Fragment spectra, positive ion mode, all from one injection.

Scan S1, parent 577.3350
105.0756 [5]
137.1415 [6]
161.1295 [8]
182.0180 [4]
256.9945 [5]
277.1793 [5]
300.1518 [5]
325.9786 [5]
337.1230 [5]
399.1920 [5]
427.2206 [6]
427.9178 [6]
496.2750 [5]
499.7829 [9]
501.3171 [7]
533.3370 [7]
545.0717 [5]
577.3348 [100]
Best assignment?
Composition C30H50NaO9+; not identified further. Another ion of the same compound would help confirm this. Elutes at 4.5 min.

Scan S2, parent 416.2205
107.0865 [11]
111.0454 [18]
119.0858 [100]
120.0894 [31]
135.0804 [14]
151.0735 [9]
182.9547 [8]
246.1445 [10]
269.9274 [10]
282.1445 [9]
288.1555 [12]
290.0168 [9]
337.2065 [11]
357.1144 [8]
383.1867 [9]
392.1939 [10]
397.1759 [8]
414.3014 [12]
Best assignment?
Small ions: 119.0858 C9H11+, 111.0454 C6H7O2+, 107.0865 C8H11+. Elutes at 5.1 min.

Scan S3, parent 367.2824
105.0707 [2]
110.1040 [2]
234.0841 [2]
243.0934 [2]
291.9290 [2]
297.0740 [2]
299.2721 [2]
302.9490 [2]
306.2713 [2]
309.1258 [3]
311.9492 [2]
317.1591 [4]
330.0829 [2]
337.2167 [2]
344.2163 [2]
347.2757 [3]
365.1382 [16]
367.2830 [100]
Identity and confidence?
Composition C20H40NaO4+; not identified further. Another ion of the same compound would help confirm this. Elutes at 6.0 min.

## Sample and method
Organism: Homo sapiens
MS platform: impact
Material: feces
Clinical group: healthy
Time: day 24
Extract: ethanol-water (9:1)
Method: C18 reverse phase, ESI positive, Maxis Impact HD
Study: Malawi Legume Study
Tags: Stool, metabolomics
